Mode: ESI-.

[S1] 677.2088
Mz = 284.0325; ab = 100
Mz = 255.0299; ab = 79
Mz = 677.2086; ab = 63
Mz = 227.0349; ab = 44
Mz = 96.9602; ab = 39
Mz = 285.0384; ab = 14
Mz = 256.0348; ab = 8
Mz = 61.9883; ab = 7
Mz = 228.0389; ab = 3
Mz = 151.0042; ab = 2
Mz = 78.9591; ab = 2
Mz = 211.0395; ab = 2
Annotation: Likely formula C32H38O16 ([M-H]-, ion C32H37O16-). Energy setting: 27.5.
Annotated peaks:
- m/z 227.0349 C13H7O4-
- m/z 284.0325 C15H8O6-•
- m/z 677.2086 C32H37O16- (precursor)

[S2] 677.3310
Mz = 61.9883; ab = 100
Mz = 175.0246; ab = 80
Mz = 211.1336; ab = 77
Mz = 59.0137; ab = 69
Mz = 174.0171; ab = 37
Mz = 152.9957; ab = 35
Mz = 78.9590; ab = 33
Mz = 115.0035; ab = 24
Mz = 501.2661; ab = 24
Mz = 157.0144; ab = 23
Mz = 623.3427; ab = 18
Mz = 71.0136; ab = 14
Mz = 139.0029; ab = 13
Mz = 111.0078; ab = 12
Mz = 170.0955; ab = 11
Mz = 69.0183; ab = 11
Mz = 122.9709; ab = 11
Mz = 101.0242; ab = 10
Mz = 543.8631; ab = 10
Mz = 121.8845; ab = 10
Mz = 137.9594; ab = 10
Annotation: By mass alone: 115.0035 C4H3O4-, 101.0242 C4H5O3-, 71.0136 C3H3O2-, 59.0137 C2H3O2-. No formula scored well. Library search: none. Energy setting: 27.5.

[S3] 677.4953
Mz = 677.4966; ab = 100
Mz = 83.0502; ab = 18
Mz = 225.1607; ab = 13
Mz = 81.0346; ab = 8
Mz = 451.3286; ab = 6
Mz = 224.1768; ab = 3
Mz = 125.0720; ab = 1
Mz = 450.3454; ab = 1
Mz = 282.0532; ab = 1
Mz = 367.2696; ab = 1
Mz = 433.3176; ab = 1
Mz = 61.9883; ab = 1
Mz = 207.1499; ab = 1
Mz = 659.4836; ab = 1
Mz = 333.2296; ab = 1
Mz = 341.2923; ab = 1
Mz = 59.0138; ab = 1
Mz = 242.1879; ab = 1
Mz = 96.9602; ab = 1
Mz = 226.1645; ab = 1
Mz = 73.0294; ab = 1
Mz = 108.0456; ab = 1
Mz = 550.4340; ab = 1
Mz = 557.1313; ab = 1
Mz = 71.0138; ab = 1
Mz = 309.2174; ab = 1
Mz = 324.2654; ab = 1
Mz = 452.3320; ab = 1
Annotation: Best ion formula, uncertain: C36H65N6O6-. Energy setting: 27.5.
Annotated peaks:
- m/z 59.0138 C2H3O2-
- m/z 81.0346 C5H5O-
- m/z 83.0502 C5H7O-
- m/z 125.0720 C6H9N2O-
- m/z 207.1499 C12H19N2O-
- m/z 224.1768 C12H22N3O-
- m/z 225.1607 C12H21N2O2-
- m/z 242.1879 C12H24N3O2-
- m/z 282.0532 C14H8N3O4-
- m/z 341.2923 C18H37N4O2-
- m/z 450.3454 C24H44N5O3-
- m/z 677.4966 C36H65N6O6- (precursor)

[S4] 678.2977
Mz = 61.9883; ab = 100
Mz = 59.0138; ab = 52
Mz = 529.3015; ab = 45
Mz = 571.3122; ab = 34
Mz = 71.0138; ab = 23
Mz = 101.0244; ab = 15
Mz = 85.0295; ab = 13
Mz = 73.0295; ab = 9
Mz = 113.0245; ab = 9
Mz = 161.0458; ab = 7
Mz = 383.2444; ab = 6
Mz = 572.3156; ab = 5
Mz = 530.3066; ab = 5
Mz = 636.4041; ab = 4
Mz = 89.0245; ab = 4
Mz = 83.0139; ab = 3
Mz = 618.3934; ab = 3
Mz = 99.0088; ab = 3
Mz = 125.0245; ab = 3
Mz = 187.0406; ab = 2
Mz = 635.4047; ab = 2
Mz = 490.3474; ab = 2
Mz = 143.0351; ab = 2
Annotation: Tentative formulas, best first: C30H48NO16-, score 0.89. If C30H48NO16-: assigned ions: 571.3122 C29H47O11-, 529.3015 C27H45O10-, 383.2444 C21H35O6-, 161.0458 C6H9O5-, 113.0245 C5H5O3-, 101.0244 C4H5O3-, 85.0295 C4H5O2-, 73.0295 C3H5O2-, 71.0138 C3H3O2-, 59.0138 C2H3O2-. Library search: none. Energy setting: 27.5.

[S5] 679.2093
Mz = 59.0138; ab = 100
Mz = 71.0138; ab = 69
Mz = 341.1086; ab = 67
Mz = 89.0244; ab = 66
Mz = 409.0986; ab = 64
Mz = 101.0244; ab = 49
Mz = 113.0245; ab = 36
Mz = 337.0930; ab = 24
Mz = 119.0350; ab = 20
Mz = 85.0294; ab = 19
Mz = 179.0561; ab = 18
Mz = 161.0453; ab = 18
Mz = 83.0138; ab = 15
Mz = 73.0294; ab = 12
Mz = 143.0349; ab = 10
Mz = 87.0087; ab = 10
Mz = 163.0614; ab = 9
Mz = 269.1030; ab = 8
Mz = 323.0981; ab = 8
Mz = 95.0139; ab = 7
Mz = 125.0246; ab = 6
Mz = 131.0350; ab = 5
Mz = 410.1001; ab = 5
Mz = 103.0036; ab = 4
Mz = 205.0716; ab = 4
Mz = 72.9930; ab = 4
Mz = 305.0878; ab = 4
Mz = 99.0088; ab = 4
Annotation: Best ion formula, uncertain: C28H39O19-. Energy setting: 27.5.
Annotated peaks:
- m/z 59.0138 C2H3O2-
- m/z 71.0138 C3H3O2-
- m/z 72.9930 C2HO3-
- m/z 73.0294 C3H5O2-
- m/z 83.0138 C4H3O2-
- m/z 85.0294 C4H5O2-
- m/z 87.0087 C3H3O3-
- m/z 89.0244 C3H5O3-
- m/z 95.0139 C5H3O2-
- m/z 101.0244 C4H5O3-
- m/z 103.0036 C3H3O4-
- m/z 113.0245 C5H5O3-
- m/z 119.0350 C4H7O4-
- m/z 125.0246 C6H5O3-
- m/z 131.0350 C5H7O4-
- m/z 143.0349 C6H7O4-
- m/z 161.0453 C6H9O5-
- m/z 163.0614 C6H11O5-
- m/z 179.0561 C6H11O6-
- m/z 205.0716 C8H13O6-
- m/z 269.1030 C13H17O6-
- m/z 337.0930 C16H17O8-
- m/z 409.0986 C15H21O13-

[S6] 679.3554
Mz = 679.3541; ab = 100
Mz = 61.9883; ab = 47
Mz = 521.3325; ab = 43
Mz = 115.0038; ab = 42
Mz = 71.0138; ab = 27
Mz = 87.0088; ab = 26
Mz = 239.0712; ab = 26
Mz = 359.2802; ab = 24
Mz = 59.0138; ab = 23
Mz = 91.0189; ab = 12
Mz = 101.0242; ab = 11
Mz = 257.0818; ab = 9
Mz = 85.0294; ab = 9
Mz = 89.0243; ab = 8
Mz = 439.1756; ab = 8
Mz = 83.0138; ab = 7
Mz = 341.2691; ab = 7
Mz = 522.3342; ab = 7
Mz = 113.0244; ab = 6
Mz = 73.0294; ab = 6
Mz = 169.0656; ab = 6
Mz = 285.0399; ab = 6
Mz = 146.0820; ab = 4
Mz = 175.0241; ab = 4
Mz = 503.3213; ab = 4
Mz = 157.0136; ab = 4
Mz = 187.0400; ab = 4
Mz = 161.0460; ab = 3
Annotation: Best ion formula, uncertain: C32H55O15-. Energy setting: 27.5.
Annotated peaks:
- m/z 59.0138 C2H3O2-
- m/z 71.0138 C3H3O2-
- m/z 73.0294 C3H5O2-
- m/z 83.0138 C4H3O2-
- m/z 85.0294 C4H5O2-
- m/z 87.0088 C3H3O3-
- m/z 89.0243 C3H5O3-
- m/z 101.0242 C4H5O3-
- m/z 113.0244 C5H5O3-
- m/z 115.0038 C4H3O4-
- m/z 161.0460 C6H9O5-
- m/z 169.0656 C12H9O-
- m/z 187.0400 C11H7O3-
- m/z 239.0712 C15H11O3-
- m/z 257.0818 C15H13O4-
- m/z 359.2802 C20H39O5-
- m/z 679.3541 C32H55O15- (precursor)

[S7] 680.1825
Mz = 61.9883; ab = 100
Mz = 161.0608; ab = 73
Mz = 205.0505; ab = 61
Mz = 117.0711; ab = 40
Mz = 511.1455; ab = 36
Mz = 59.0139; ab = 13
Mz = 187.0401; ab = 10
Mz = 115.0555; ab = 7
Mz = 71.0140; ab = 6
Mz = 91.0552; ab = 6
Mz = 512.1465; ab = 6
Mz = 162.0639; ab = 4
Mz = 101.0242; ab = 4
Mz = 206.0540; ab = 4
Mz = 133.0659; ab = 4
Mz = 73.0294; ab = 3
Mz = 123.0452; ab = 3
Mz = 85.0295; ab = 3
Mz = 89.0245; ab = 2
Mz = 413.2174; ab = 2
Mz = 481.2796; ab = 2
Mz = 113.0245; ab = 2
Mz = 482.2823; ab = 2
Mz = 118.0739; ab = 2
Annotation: By mass alone: 117.0711 C9H9-, 115.0555 C9H7-, 91.0552 C7H7-, 71.0140 C3H3O2-, 59.0139 C2H3O2-. No formula scored well. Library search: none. Energy setting: 27.5.

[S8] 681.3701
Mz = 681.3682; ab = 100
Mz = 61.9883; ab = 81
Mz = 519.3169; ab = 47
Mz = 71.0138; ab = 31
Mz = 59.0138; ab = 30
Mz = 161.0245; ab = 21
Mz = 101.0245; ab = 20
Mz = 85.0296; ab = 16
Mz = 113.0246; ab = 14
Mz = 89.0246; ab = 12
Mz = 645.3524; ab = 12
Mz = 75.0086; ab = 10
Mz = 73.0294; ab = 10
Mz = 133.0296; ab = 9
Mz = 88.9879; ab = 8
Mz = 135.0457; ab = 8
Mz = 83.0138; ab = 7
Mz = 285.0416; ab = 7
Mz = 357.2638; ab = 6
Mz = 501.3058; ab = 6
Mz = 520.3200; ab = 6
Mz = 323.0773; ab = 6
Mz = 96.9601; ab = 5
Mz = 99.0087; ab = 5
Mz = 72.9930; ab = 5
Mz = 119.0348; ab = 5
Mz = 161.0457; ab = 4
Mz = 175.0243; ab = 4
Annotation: The ion is C32H57O15-. Energy setting: 27.5.
Annotated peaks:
- m/z 59.0138 C2H3O2-
- m/z 71.0138 C3H3O2-
- m/z 72.9930 C2HO3-
- m/z 73.0294 C3H5O2-
- m/z 75.0086 C2H3O3-
- m/z 83.0138 C4H3O2-
- m/z 85.0296 C4H5O2-
- m/z 88.9879 C2HO4-
- m/z 89.0246 C3H5O3-
- m/z 99.0087 C4H3O3-
- m/z 101.0245 C4H5O3-
- m/z 113.0246 C5H5O3-
- m/z 119.0348 C4H7O4-
- m/z 133.0296 C8H5O2-
- m/z 135.0457 C8H7O2-
- m/z 161.0245 C9H5O3-
- m/z 161.0457 C6H9O5-
- m/z 175.0243 C6H7O6-
- m/z 285.0416 C15H9O6-
- m/z 323.0773 C15H15O8-
- m/z 645.3524 C32H53O13-
- m/z 681.3682 C32H57O15- (precursor)

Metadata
Source given for the study: Arundina graminifolia
MS platform: Q Exactive
Study: Reference metabolome of Arundina graminifolia, several tissues, redundant spectra removed
